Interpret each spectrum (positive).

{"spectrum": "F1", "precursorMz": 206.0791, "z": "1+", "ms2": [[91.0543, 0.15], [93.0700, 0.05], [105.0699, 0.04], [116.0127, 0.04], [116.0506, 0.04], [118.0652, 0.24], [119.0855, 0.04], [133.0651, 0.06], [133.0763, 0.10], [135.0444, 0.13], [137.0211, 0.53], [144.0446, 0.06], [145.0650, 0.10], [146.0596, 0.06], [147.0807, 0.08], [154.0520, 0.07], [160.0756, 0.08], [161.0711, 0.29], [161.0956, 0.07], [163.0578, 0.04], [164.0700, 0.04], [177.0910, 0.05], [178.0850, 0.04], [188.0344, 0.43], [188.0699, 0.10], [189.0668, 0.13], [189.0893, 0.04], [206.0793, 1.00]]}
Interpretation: Best ion formula, uncertain: C9H13NNaO3+. This scan alone may not settle the call. Elutes at 2.4 min.

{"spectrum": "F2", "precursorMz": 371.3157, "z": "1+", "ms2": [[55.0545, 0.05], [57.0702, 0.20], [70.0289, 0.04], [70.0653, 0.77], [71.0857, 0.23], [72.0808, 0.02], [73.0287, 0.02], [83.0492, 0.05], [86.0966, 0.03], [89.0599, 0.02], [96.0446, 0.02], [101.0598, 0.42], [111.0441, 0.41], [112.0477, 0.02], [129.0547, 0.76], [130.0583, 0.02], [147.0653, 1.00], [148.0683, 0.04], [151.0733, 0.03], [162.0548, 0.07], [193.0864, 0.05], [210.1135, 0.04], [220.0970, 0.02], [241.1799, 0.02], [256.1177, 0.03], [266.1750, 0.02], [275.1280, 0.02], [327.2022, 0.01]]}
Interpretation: By mass alone: 147.0653 C6H11O4+, 129.0547 C6H9O3+, 111.0441 C6H7O2+, 101.0598 C5H9O2+, 83.0492 C5H7O+, 71.0857 C5H11+, 70.0653 C4H8N+, 57.0702 C4H9+, 55.0545 C4H7+. Elutes at 2.4 min.

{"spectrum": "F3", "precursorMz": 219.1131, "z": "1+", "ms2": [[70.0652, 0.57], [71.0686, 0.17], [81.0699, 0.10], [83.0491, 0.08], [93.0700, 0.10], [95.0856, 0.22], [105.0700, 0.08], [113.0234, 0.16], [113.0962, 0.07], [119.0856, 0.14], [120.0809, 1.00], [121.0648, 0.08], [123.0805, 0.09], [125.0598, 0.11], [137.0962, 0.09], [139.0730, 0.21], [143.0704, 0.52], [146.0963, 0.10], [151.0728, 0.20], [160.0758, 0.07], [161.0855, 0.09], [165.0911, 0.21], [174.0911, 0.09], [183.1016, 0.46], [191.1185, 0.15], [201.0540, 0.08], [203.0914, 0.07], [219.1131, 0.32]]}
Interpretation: Likely formula C12H14N2O2 ([M+H]+, ion C12H15N2O2+). Elutes at 2.3 min.
Assigned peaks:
- 219.1131 precursor
- 191.1185 C11H15N2O+
- 174.0911 C11H12NO+
- 165.0911 C10H13O2+
- 160.0758 C10H10NO+
- 146.0963 C10H12N+
- 137.0962 C9H13O+
- 125.0598 C7H9O2+
- 123.0805 C8H11O+
- 121.0648 C8H9O+
- 120.0809 C8H10N+
- 119.0856 C9H11+
- 105.0700 C8H9+
- 95.0856 C7H11+
- 93.0700 C7H9+
- 83.0491 C5H7O+
- 81.0699 C6H9+
- 70.0652 C4H8N+

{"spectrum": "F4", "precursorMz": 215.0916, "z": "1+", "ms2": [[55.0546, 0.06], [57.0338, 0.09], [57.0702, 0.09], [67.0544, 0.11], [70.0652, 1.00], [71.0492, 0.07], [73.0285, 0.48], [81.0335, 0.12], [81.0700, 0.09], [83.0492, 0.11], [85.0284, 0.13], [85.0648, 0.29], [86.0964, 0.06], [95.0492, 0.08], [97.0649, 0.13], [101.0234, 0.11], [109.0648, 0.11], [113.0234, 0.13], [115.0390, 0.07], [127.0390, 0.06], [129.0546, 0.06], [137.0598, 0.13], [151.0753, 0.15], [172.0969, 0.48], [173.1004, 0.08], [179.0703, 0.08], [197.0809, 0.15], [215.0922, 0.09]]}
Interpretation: Neutral losses: H2O to 197.0809, CH2O2 + H2O to 151.0753, C5H8O4 to 83.0492. By mass alone: 137.0598 C8H9O2+, 129.0546 C6H9O3+, 127.0390 C6H7O3+, 115.0390 C5H7O3+, 113.0234 C5H5O3+, 109.0648 C7H9O+, 101.0234 C4H5O3+, 97.0649 C6H9O+, 95.0492 C6H7O+, 85.0648 C5H9O+, 85.0284 C4H5O2+, 83.0492 C5H7O+, 81.0700 C6H9+, 81.0335 C5H5O+, 73.0285 C3H5O2+, 71.0492 C4H7O+, 70.0652 C4H8N+, 67.0544 C5H7+, 57.0702 C4H9+, 57.0338 C3H5O+, 55.0546 C4H7+. Elutes at 2.4 min.

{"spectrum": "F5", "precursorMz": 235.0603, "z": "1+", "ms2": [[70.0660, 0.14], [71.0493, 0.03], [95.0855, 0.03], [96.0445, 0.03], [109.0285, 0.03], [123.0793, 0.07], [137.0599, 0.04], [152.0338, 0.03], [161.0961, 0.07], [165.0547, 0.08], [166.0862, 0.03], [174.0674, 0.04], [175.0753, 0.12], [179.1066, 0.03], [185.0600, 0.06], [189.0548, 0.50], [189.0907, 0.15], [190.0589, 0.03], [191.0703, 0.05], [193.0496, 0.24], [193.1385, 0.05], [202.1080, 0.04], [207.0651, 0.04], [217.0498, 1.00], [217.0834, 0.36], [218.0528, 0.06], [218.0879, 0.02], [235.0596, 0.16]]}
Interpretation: Neutral losses: H2O to 217.0498, C2H2O to 193.0496, CH2O2 to 189.0548. Elutes at 2.3 min.

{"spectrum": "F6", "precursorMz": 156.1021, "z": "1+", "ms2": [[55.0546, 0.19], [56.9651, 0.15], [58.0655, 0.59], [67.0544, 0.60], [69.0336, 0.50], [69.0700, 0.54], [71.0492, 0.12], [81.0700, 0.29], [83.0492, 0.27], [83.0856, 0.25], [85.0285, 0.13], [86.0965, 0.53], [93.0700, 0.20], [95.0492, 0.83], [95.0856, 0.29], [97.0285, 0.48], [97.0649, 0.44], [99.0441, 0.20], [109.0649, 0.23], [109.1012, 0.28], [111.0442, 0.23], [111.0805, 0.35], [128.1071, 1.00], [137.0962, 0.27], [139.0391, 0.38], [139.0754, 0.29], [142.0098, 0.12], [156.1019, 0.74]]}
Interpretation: Tentatively Bemegride, CCC1(C)CC(=O)NC(=O)C1 or a related isomer (C8H13NO2, [M+H]+). Elutes at 2.3 min.
Assigned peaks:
- 156.1019 precursor
- 139.0754 C8H11O2+
- 128.1071 C7H14NO+
- 111.0805 C7H11O+
- 111.0442 C6H7O2+
- 109.0649 C7H9O+
- 99.0441 C5H7O2+
- 97.0649 C6H9O+
- 97.0285 C5H5O2+
- 95.0856 C7H11+
- 95.0492 C6H7O+
- 93.0700 C7H9+
- 86.0965 C5H12N+
- 85.0285 C4H5O2+
- 83.0856 C6H11+
- 83.0492 C5H7O+
- 81.0700 C6H9+
- 71.0492 C4H7O+
- 69.0700 C5H9+
- 69.0336 C4H5O+
- 67.0544 C5H7+
- 58.0655 C3H8N+
- 55.0546 C4H7+
Structure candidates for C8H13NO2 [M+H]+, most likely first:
- Bemegride, CCC1(C)CC(=O)NC(=O)C1 (0.34)
- 3,3-diethylpyrrolidine-2,5-dione, CCC1(CC)CC(=O)NC1=O (0.05)
- none of these (0.61)

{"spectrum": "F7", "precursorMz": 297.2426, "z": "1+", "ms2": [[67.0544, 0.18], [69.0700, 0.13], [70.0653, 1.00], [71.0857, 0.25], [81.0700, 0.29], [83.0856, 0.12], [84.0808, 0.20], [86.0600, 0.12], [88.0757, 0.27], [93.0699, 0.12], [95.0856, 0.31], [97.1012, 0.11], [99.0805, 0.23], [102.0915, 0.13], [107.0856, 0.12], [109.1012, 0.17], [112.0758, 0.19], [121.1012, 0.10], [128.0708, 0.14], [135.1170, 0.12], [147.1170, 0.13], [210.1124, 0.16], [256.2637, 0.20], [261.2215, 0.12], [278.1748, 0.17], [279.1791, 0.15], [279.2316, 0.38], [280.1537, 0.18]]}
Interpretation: Neutral losses: H2O to 279.2316, 2 H2O to 261.2215. By mass alone: 135.1170 C10H15+, 121.1012 C9H13+, 109.1012 C8H13+, 107.0856 C8H11+, 99.0805 C6H11O+, 97.1012 C7H13+, 95.0856 C7H11+, 93.0699 C7H9+, 88.0757 C4H10NO+, 86.0600 C4H8NO+, 84.0808 C5H10N+, 83.0856 C6H11+, 81.0700 C6H9+, 71.0857 C5H11+, 70.0653 C4H8N+, 69.0700 C5H9+, 67.0544 C5H7+. Elutes at 2.5 min.

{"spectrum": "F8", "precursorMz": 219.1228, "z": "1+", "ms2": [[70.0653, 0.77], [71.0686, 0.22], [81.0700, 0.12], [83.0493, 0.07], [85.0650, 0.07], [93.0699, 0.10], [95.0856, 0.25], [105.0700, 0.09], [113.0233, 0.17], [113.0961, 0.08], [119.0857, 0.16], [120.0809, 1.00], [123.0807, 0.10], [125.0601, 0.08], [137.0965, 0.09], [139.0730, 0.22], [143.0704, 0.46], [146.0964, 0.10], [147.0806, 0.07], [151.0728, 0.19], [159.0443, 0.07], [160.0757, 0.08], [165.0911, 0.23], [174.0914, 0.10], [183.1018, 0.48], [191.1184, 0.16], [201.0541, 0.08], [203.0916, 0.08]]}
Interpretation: Neutral losses: 2 H2O to 183.1018, 3 H2O to 165.0911. By mass alone: 146.0964 C10H12N+, 143.0704 C7H11O3+, 120.0809 C8H10N+, 113.0961 C7H13O+, 95.0856 C7H11+, 85.0650 C5H9O+, 83.0493 C5H7O+, 81.0700 C6H9+, 70.0653 C4H8N+. Elutes at 2.3 min.

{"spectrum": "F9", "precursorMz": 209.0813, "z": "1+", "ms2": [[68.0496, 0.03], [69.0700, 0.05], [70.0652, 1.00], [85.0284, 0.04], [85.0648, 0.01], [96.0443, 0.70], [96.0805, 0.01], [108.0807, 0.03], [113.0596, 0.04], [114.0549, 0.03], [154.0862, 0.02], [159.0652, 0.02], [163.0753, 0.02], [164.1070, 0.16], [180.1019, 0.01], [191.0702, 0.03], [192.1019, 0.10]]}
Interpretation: By mass alone: 70.0652 C4H8N+, 69.0700 C5H9+. Elutes at 2.5 min.

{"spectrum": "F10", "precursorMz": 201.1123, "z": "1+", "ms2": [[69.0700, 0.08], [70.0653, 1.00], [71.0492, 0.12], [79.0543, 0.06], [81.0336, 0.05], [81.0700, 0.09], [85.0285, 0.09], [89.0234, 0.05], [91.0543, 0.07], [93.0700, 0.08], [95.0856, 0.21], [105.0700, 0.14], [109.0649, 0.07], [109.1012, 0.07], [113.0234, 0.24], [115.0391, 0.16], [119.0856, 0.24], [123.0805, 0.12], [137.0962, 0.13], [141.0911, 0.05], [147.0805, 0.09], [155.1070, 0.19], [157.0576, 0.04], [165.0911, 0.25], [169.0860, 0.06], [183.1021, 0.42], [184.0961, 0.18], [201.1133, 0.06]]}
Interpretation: Neutral losses: H2O to 183.1021, 2 H2O to 165.0911, CH2O2 to 155.1070, CH2O2 + H2O to 137.0962. By mass alone: 169.0860 C9H13O3+, 155.1070 C9H15O2+, 141.0911 C8H13O2+, 137.0962 C9H13O+, 123.0805 C8H11O+, 115.0391 C5H7O3+, 113.0234 C5H5O3+, 109.1012 C8H13+, 109.0649 C7H9O+, 95.0856 C7H11+, 93.0700 C7H9+, 85.0285 C4H5O2+, 81.0700 C6H9+, 81.0336 C5H5O+, 79.0543 C6H7+, 71.0492 C4H7O+, 70.0653 C4H8N+, 69.0700 C5H9+. Elutes at 2.3 min.

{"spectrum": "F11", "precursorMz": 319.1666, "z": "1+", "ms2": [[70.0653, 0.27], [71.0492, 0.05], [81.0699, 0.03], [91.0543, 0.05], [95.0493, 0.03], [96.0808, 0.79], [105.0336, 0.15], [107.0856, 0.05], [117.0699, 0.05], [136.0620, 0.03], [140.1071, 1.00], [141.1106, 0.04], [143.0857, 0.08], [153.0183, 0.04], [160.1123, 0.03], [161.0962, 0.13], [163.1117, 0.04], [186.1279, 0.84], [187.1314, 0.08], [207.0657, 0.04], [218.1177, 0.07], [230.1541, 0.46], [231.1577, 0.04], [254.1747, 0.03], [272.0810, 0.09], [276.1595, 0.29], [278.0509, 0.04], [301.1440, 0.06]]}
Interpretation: By mass alone: 143.0857 C11H11+, 140.1071 C8H14NO+, 96.0808 C6H10N+, 91.0543 C7H7+, 71.0492 C4H7O+, 70.0653 C4H8N+. Elutes at 2.4 min.

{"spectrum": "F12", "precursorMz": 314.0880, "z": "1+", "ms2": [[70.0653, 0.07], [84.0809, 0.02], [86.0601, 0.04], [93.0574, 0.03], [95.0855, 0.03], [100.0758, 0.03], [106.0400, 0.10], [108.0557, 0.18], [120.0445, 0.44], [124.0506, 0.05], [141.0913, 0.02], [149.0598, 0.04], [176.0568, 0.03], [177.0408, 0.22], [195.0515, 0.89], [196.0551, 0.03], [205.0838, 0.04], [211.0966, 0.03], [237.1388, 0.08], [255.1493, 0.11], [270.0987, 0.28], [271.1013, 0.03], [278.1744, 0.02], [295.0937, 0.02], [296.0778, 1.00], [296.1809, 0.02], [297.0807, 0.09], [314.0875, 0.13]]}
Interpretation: [M+H]+ of C14H11N5O4; best candidate, uncertain: 4-[(2,4-dioxo-1H-pteridin-6-yl)methylamino]benzoic acid, O=C(O)c1ccc(NCc2cnc3[nH]c(=O)[nH]c(=O)c3n2)cc1. Likely class: Pteridines and derivatives. Elutes at 2.4 min.
Assigned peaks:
- 314.0875 precursor
- 296.0778 C14H10N5O3+
- 270.0987 C13H12N5O2+
- 195.0515 C7H7N4O3+
- 177.0408 C7H5N4O2+
- 149.0598 C9H9O2+
- 124.0506 C5H6N3O+
- 120.0445 C7H6NO+
- 108.0557 C5H6N3+
- 106.0400 C5H4N3+
Structure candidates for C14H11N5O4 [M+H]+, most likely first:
- 4-[(2,4-dioxo-1H-pteridin-6-yl)methylamino]benzoic acid, O=C(O)c1ccc(NCc2cnc3[nH]c(=O)[nH]c(=O)c3n2)cc1 (0.67)
- none of these (0.33)

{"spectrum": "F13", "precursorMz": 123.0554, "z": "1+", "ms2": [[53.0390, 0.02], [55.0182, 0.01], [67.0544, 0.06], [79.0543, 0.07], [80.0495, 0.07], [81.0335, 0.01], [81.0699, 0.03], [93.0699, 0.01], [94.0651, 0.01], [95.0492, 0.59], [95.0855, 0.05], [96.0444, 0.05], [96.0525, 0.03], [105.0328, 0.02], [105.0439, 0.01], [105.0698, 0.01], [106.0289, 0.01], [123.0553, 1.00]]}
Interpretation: Ion formula C6H7N2O+; adduct and structure open. Elutes at 2.3 min.

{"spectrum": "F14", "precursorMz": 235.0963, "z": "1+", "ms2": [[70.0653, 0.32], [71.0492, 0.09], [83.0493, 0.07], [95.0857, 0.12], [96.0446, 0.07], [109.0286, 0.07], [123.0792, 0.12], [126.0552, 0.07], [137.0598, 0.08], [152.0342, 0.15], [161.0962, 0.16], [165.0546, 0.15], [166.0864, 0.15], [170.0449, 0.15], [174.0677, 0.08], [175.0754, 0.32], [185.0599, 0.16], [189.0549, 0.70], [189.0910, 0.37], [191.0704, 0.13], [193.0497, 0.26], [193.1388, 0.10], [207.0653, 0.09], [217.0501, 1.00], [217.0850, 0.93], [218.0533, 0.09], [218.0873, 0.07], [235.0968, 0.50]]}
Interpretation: Neutral losses: H2O to 217.0850, CH2O2 to 189.0910, C2H6O to 189.0549, C2H4O2 to 175.0754. By mass alone: 166.0864 C9H12NO2+, 137.0598 C8H9O2+, 126.0552 C6H8NO2+, 109.0286 C6H5O2+, 96.0446 C5H6NO+, 95.0857 C7H11+, 83.0493 C5H7O+, 71.0492 C4H7O+, 70.0653 C4H8N+. Elutes at 2.4 min.

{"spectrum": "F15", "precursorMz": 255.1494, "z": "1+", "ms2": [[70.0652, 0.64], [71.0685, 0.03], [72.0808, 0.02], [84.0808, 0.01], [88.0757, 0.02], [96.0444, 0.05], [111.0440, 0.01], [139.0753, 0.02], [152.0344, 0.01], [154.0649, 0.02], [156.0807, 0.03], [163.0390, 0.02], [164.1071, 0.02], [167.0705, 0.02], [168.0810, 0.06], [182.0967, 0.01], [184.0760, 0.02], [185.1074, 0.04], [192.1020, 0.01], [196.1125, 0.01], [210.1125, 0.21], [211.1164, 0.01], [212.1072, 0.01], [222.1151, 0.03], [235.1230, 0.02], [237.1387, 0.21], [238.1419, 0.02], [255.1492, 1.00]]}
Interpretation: Likely formula C16H18N2O ([M+H]+, ion C16H19N2O+). Likely class: Ergoline and derivatives. Elutes at 2.4 min.
Assigned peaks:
- 255.1492 precursor
- 237.1387 C16H17N2+
- 185.1074 C12H13N2+
- 168.0810 C12H10N+
- 156.0807 C11H10N+
- 96.0444 C5H6NO+
- 70.0652 C4H8N+

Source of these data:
Organism listed for the study: Alternaria
Instrument: Q Exactive
Method: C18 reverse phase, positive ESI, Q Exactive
Material: fungal culture extract
Time: 3 weeks
Extract: ethyl acetate
Data set: Chemical and Genetic Fungal Diversity
